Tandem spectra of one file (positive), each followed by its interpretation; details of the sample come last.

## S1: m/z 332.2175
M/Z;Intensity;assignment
173.128;100.0;C8H17N2O2+
86.097;52.7;C5H12N+
128.107;10.4;C7H14NO+
149.059;8.9;C9H9O2+
174.130;7.7;
132.101;4.7;C6H14NO2+
Annotation: [M+H]+ of C15H29N3O5; a weak lead is Ser-Ile-Leu, CCC(C)C(NC(=O)C(N)CO)C(=O)NC(CC(C)C)C(=O)O or something close to it. Likely class: Carboxylic acids and derivatives. Elutes at 214 s.
Ranked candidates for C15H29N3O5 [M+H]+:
Ser-Ile-Ile, CCC(C)C(NC(=O)C(NC(=O)C(N)CO)C(C)CC)C(=O)O: 16%
Ser-Ile-Leu, CCC(C)C(NC(=O)C(N)CO)C(=O)NC(CC(C)C)C(=O)O: 10%
Ser-Leu-Leu, CC(C)CC(NC(=O)C(CC(C)C)NC(=O)C(N)CO)C(=O)O: 4%
Ser-Leu-Ile, CCC(C)C(NC(=O)C(CC(C)C)NC(=O)C(N)CO)C(=O)O: 4%
something else: 66%

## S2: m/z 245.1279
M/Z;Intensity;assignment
154.074;100.0;C7H10N2O2+•
120.080;79.3;
159.091;51.1;C10H11N2+
146.059;33.0;C9H8NO+
132.080;27.1;C9H10N+
188.071;23.9;C11H10NO2+
130.065;20.7;C9H8N+
98.059;19.3;C5H8NO+
172.112;16.2;C12H14N+
142.064;14.4;C10H8N+
170.060;12.8;C11H8NO+
245.129;12.5;precursor
153.066;11.7;C7H9N2O2+
118.065;11.2;C8H8N+
70.065;9.9;C4H8N+
143.072;8.3;
144.078;8.3;
217.134;6.2;C13H17N2O+
155.079;6.1;
103.055;5.6;C8H7+
121.083;5.3;
Annotation: [M+H]+ of C14H16N2O2; probably cyclo(L-Phe-D-Pro), O=C1NC(Cc2ccccc2)C(=O)N2CCCC12 or a near isomer. Likely class: Carboxylic acids and derivatives. Elutes at 220 s.
Ranked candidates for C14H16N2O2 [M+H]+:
cyclo(L-Phe-D-Pro), O=C1NC(Cc2ccccc2)C(=O)N2CCCC12: 85%
3-benzyl-6-propan-2-ylidenepiperazine-2,5-dione, CC(C)=C1NC(=O)C(Cc2ccccc2)NC1=O: 3%
something else: 12%

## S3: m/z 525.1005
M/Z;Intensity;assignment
277.047;100.0;C15H10NaO4+
481.110;98.9;C23H22NaO10+
255.065;51.7;C15H11O4+
525.101;39.5;precursor
482.119;24.5;
278.046;18.1;
439.097;10.8;C21H20NaO9+
256.069;7.9;
86.100;6.4;
455.063;6.2;
Annotation: [M+Na]+ of C24H22O12; probably Malonyldaidzin, O=C(O)CC(=O)OCC1OC(Oc2ccc3c(=O)c(-c4ccc(O)cc4)coc3c2)C(O)C(O)C1O or a near isomer. Elutes at 237 s.
Ranked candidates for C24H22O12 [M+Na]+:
Malonyldaidzin, O=C(O)CC(=O)OCC1OC(Oc2ccc3c(=O)c(-c4ccc(O)cc4)coc3c2)C(O)C(O)C1O: 43%
O=C(O)CC(=O)OCC1OC(Oc2cc(O)c3c(=O)c(-c4ccccc4)coc3c2)C(O)C(O)C1O: 7%
something else: 50%

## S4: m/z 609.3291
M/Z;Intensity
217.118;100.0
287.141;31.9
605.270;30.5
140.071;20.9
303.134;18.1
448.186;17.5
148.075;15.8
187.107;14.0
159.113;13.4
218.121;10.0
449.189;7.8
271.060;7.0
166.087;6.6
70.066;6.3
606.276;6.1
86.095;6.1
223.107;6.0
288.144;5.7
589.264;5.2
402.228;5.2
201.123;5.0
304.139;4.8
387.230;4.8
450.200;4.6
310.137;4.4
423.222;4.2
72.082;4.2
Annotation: Fragments with one fitting formula: 166.087 C9H12NO2+, 159.113 C7H15N2O2+, 140.071 C7H10NO2+. Elutes at 243 s.

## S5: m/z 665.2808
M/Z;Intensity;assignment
615.245;100.0;C33H35N4O8+
337.118;99.9;C19H17N2O4+
475.174;74.3;C28H27O7+
474.166;70.6;C26H24N3O6+
478.195;66.0;C26H28N3O6+
510.223;65.2;C27H32N3O7+
338.124;54.9;C16H20NO7+
622.029;45.0;
616.249;43.1;
313.117;38.3;C17H17N2O4+
476.177;36.5;
204.067;35.3;C14H8N2+•
303.133;35.0;C16H19N2O4+
217.118;31.2;C9H17N2O4+
369.145;28.5;C20H21N2O5+
452.217;28.3;C25H30N3O5+
345.143;26.0;C18H21N2O5+
140.069;23.9;C5H8N4O+•
339.133;22.7;C19H19N2O4+
635.270;19.0;C33H39N4O9+
285.123;18.2;C16H17N2O3+
371.160;15.5;C20H23N2O5+
370.148;15.0;C17H24NO8+
479.200;14.8;
511.225;14.3;
206.082;14.0;C11H12NO3+
477.185;13.3;C23H29N2O9+
434.170;13.0;C24H24N3O5+
Annotation: Likely formula C34H40N4O10 ([M+H]+, ion C34H41N4O10+). Likely class: Tetrapyrroles and derivatives. Elutes at 243 s.

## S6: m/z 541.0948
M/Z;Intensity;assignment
293.042;100.0;C15H10NaO5+
271.059;55.6;C15H11O5+
541.094;37.3;precursor
363.039;18.6;
294.045;15.8;
272.062;12.0;
455.096;10.0;C23H19O10+
345.028;8.9;
497.104;7.2;C23H22NaO11+
456.100;4.7;
327.016;4.2;C7H12NaO13+
Annotation: [M+Na]+ of C24H22O13; probably Malonylgenistin, O=C(O)CC(=O)OCC1OC(Oc2cc(O)c3c(=O)c(-c4ccc(O)cc4)coc3c2)C(O)C(O)C1O or a near isomer. Elutes at 253 s.
Ranked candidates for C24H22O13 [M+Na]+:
Malonylgenistin, O=C(O)CC(=O)OCC1OC(Oc2cc(O)c3c(=O)c(-c4ccc(O)cc4)coc3c2)C(O)C(O)C1O: 23%
O=C(O)CC(=O)OCC1OC(Oc2cc(O)c3c(=O)cc(-c4ccc(O)cc4)oc3c2)C(O)C(O)C1O: 16%
something else: 61%

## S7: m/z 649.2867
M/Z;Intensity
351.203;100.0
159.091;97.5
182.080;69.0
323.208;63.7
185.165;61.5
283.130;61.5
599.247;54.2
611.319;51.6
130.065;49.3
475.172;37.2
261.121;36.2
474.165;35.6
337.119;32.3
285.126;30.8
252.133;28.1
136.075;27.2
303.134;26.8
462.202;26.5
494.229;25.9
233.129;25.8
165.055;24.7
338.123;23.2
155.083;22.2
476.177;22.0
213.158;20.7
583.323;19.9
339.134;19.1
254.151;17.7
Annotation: Fragments with one fitting formula: 159.091 C10H11N2+, 130.065 C9H8N+. Often a marker: 159.091 (tryptophan immonium), 130.065 (indole methylene); isomers are possible. Elutes at 275 s.

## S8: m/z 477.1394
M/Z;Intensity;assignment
273.075;100.0;C15H13O5+
153.017;65.5;C7H5O4+
271.062;56.2;
274.078;17.4;
154.020;11.0;
272.065;8.9;
147.043;7.7;C9H7O2+
171.027;7.3;
127.038;4.2;C6H7O3+
Annotation: [M+H]+ of C23H24O11; a weak lead is CC(=O)OCC1OC(Oc2cc(O)c3c(c2)OC(c2ccc(O)cc2)CC3=O)C(O)C(O)C1O or something close to it. Likely class: Flavonoids. Elutes at 276 s.
Ranked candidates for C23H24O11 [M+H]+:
CC(=O)OCC1OC(Oc2cc(O)c3c(c2)OC(c2ccc(O)cc2)CC3=O)C(O)C(O)C1O: 10%
something else: 90%

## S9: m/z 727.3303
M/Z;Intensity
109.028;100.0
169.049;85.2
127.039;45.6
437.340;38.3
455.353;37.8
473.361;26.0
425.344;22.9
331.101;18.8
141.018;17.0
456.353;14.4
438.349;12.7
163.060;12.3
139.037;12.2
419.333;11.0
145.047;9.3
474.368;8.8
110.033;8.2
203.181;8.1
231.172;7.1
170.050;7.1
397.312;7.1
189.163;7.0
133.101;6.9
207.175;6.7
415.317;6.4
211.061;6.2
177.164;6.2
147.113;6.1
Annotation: Fragments with one fitting formula: 133.101 C10H13+, 127.039 C6H7O3+. Elutes at 305 s.

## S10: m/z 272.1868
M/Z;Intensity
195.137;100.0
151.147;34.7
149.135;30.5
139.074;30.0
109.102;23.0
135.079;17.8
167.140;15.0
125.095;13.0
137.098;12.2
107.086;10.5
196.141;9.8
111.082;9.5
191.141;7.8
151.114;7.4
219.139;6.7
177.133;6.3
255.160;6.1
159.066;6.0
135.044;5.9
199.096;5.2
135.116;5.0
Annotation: Fragments with one fitting formula: 151.147 C11H19+, 109.102 C8H13+, 107.086 C8H11+. Elutes at 332 s.

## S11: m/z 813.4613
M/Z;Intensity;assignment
439.357;100.0;C30H47O2+
457.368;95.2;C30H49O3+
141.018;48.7;C6H5O4+
421.346;48.0;C30H45O+
458.370;39.7;
440.360;31.3;
163.060;24.0;C6H11O5+
159.029;16.0;C6H7O5+
422.350;15.2;
203.179;12.6;C15H23+
219.175;11.8;
399.320;11.4;
189.164;11.2;C14H21+
615.391;10.4;
145.050;9.8;C6H9O4+
193.160;8.8;
409.345;8.2;C29H45O+
233.188;7.7;
149.130;7.6;
201.165;7.4;
215.180;7.1;C16H23+
263.201;7.1;C17H27O2+
177.039;7.1;C6H9O6+
191.180;7.0;C14H23+
331.261;6.7;C22H35O2+
381.314;6.4;C27H41O+
177.163;6.3;C13H21+
135.117;5.8;C10H15+
Annotation: [M+H]+ of C42H68O15; a weak lead is Kudzusaponin SA1, CC1(C)CC2C3=CCC4C5(C)CCC(OC6OC(C(=O)O)C(O)C(O)C6OC6OC(CO)C(O)C(O)C6O)C(C)(CO)C5CCC4(C)C3(C)CCC2(C)C(O)C1O or something close to it. Elutes at 333 s.
Ranked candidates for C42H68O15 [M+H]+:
Kudzusaponin SA1, CC1(C)CC2C3=CCC4C5(C)CCC(OC6OC(C(=O)O)C(O)C(O)C6OC6OC(CO)C(O)C(O)C6O)C(C)(CO)C5CCC4(C)C3(C)CCC2(C)C(O)C1O: 35%
CC1(CO)CCC2(CO)C(O)CC3(C)C(=CCC4C5(C)CCC(OC6OC(C(=O)O)C(O)C(OC7OC(CO)C(O)C(O)C7O)C6O)C(C)(C)C5CCC43C)C2C1: 4%
CC1(CO)CC(O)C2(C)CCC3(C)C(=CCC4C5(C)CCC(OC6OC(C(=O)O)C(O)C(O)C6OC6OC(CO)C(O)C(O)C6O)C(C)(CO)C5CCC43C)C2C1: 4%
something else: 57%

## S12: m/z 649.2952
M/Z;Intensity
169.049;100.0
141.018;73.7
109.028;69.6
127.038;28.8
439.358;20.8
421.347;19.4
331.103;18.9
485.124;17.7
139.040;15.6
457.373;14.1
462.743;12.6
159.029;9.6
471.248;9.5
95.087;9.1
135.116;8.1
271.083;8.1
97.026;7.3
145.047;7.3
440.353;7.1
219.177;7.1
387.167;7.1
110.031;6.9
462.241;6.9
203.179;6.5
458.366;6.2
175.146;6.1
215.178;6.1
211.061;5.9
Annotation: Fragments with one fitting formula: 135.116 C10H15+, 109.028 C6H5O2+. Elutes at 334 s.

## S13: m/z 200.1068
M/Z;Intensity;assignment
109.052;100.0;C6H7NO+•
200.106;29.6;precursor
108.044;15.2;C6H6NO+
106.064;12.7;C7H8N+
107.071;12.1;
167.074;5.6;
185.082;5.6;
80.050;5.1;C5H6N+
198.093;4.4;
110.055;4.3;
Annotation: Likely formula C13H13NO ([M+H]+, ion C13H14NO+). Likely class: Benzene and substituted derivatives. A better scan would help confirm this. Elutes at 336 s.

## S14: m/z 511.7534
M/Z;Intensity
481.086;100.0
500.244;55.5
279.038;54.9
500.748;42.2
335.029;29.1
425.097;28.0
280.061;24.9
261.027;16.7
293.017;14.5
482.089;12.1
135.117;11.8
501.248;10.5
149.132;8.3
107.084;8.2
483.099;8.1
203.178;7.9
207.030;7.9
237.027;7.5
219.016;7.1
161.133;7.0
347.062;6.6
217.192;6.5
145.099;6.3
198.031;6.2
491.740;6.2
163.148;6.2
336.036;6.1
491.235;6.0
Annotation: Fragments with one fitting formula: 163.148 C12H19+, 161.133 C12H17+, 149.132 C11H17+, 135.117 C10H15+. Elutes at 347 s.

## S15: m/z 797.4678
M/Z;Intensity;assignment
423.363;100.0;C30H47O+
441.373;84.2;C30H49O2+
141.018;43.5;C6H5O4+
424.366;33.1;
442.377;26.1;
163.060;22.0;C6H11O5+
203.179;19.0;C15H23+
159.029;14.7;C6H7O5+
405.352;13.6;C30H45+
217.195;13.0;C16H25+
221.190;11.0;C15H25O+
599.393;10.3;C36H55O7+
247.205;9.7;C17H27O+
233.190;8.1;C16H25O+
189.163;8.0;C14H21+
219.174;7.9;C15H23O+
177.039;7.7;C6H9O6+
145.050;7.7;C6H9O4+
177.164;7.5;C13H21+
163.148;6.5;C12H19+
215.179;6.4;C16H23+
207.175;6.4;C14H23O+
201.163;6.2;C15H21+
191.179;5.7;C14H23+
315.268;5.6;C22H35O+
383.330;5.2;C27H43O+
229.195;5.2;C17H25+
149.132;5.1;C11H17+
Annotation: [M+H]+ of C42H68O14; a weak lead is Soyasaponin III, CC1(C)CC(O)C2(C)CCC3(C)C(=CCC4C5(C)CCC(OC6OC(C(=O)O)C(O)C(O)C6OC6OC(CO)C(O)C(O)C6O)C(C)(CO)C5CCC43C)C2C1 or something close to it. Likely class: Prenol lipids. Elutes at 353 s.
Ranked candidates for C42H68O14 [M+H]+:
Soyasaponin III, CC1(C)CC(O)C2(C)CCC3(C)C(=CCC4C5(C)CCC(OC6OC(C(=O)O)C(O)C(O)C6OC6OC(CO)C(O)C(O)C6O)C(C)(CO)C5CCC43C)C2C1: 69%
CC1(C)CC2C3=CCC4C5(C)CCC(OC6OC(C(=O)O)C(O)C(O)C6OC6OC(CO)C(O)C(O)C6O)C(C)(CO)C5CCC4(C)C3(C)CCC2(C)CC1O: 7%
something else: 24%

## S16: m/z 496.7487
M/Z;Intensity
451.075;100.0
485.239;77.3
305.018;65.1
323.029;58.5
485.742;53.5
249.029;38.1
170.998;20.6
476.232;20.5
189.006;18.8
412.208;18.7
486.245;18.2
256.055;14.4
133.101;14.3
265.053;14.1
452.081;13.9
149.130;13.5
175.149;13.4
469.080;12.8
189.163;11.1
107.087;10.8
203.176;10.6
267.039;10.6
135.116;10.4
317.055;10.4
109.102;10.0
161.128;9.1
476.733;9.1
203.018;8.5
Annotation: Fragments with one fitting formula: 161.128 C7H17N2O2+, 135.116 C10H15+, 133.101 C10H13+, 109.102 C8H13+. Elutes at 353 s.

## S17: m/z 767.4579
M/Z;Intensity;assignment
423.362;100.0;C30H47O+
441.373;83.3;C30H49O2+
141.018;46.1;C6H5O4+
424.366;31.5;
442.377;28.3;
203.179;23.6;C15H23+
217.195;16.5;C16H25+
247.205;15.2;C17H27O+
159.029;14.4;C6H7O5+
405.353;12.8;C30H45+
219.175;11.7;
221.190;11.7;C15H25O+
599.394;10.9;C36H55O7+
189.163;10.0;C14H21+
233.189;9.9;C16H25O+
207.174;9.3;C14H23O+
215.180;8.4;C16H23+
177.163;8.2;C13H21+
383.332;8.1;C27H43O+
163.148;7.7;C12H19+
229.195;7.3;C17H25+
191.179;7.3;C14H23+
201.164;7.2;C15H21+
315.268;7.0;C22H35O+
193.158;6.6;C13H21O+
175.148;6.4;C13H19+
135.116;6.3;C10H15+
149.132;6.0;C11H17+
Annotation: [M+H]+ of C41H66O13; probably Soyasaponin IV, CC1(C)CC(O)C2(C)CCC3(C)C(=CCC4C5(C)CCC(OC6OC(C(=O)O)C(O)C(O)C6OC6OCC(O)C(O)C6O)C(C)(CO)C5CCC43C)C2C1 or a near isomer. Elutes at 358 s.
Ranked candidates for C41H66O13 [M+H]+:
Soyasaponin IV, CC1(C)CC(O)C2(C)CCC3(C)C(=CCC4C5(C)CCC(OC6OC(C(=O)O)C(O)C(O)C6OC6OCC(O)C(O)C6O)C(C)(CO)C5CCC43C)C2C1: 31%
CC1(C)CC(O)C2(C)CCC3(C)C(=CCC4C5(C)CCC(OC6OC(C(=O)O)C(O)C(O)C6OC6OC(CO)C(O)C6O)C(C)(CO)C5CCC43C)C2C1: 5%
something else: 64%

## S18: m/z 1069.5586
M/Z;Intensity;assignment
423.362;100.0;C30H47O+
424.366;34.0;
145.049;27.7;C6H9O4+
405.352;22.1;C30H45+
567.405;12.4;
127.038;9.6;C6H7O3+
217.195;9.2;C16H25+
599.394;8.1;C36H55O7+
141.018;7.7;C6H5O4+
147.065;7.3;C6H11O4+
406.355;6.9;
129.054;6.0;C6H9O3+
203.179;5.7;C15H23+
441.373;5.6;C30H49O2+
581.382;4.9;
568.407;4.9;
425.370;4.6;
365.321;4.5;C27H41+
201.164;4.1;C15H21+
177.163;4.0;C13H21+
Annotation: [M+H]+ of C54H84O21; probably Soyasaponin bg, CC1=C(O)C(=O)CC(OC2CC(C)(C)CC3C4=CCC5C6(C)CCC(OC7OC(C(=O)O)C(O)C(O)C7OC7OC(CO)C(O)C(O)C7OC7OC(C)C(O)C(O)C7O)C(C)(CO)C6CCC5(C)C4(C)CCC23C)O1 or a near isomer. Elutes at 366 s.
Ranked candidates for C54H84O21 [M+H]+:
Soyasaponin bg, CC1=C(O)C(=O)CC(OC2CC(C)(C)CC3C4=CCC5C6(C)CCC(OC7OC(C(=O)O)C(O)C(O)C7OC7OC(CO)C(O)C(O)C7OC7OC(C)C(O)C(O)C7O)C(C)(CO)C6CCC5(C)C4(C)CCC23C)O1: 72%
something else: 28%

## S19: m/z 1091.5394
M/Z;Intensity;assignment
1091.541;100.0;precursor
507.132;7.7;
145.047;4.8;C4H10NaO4+
423.370;2.6;
405.353;2.6;C30H45+
963.459;2.2;
331.098;1.7;C12H20NaO9+
129.056;1.6;
101.021;1.6;C2H6NaO3+
85.030;1.4;
981.476;1.4;
127.038;1.3;C6H7O3+
835.411;1.3;
508.143;1.3;
817.408;1.2;C36H65O20+
Annotation: [M+Na]+ of C54H84O21; probably Soyasaponin bg, CC1=C(O)C(=O)CC(OC2CC(C)(C)CC3C4=CCC5C6(C)CCC(OC7OC(C(=O)O)C(O)C(O)C7OC7OC(CO)C(O)C(O)C7OC7OC(C)C(O)C(O)C7O)C(C)(CO)C6CCC5(C)C4(C)CCC23C)O1 or a near isomer. Likely class: Prenol lipids. Elutes at 367 s.
Ranked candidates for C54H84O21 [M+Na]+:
Soyasaponin bg, CC1=C(O)C(=O)CC(OC2CC(C)(C)CC3C4=CCC5C6(C)CCC(OC7OC(C(=O)O)C(O)C(O)C7OC7OC(CO)C(O)C(O)C7OC7OC(C)C(O)C(O)C7O)C(C)(CO)C6CCC5(C)C4(C)CCC23C)O1: 70%
something else: 30%

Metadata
Source given for the study: food metagenome
Instrument: maXis
Sample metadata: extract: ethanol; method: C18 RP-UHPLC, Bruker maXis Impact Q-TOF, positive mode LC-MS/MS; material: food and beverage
Data set: Global Foodomics dataset 3500
Tags: food
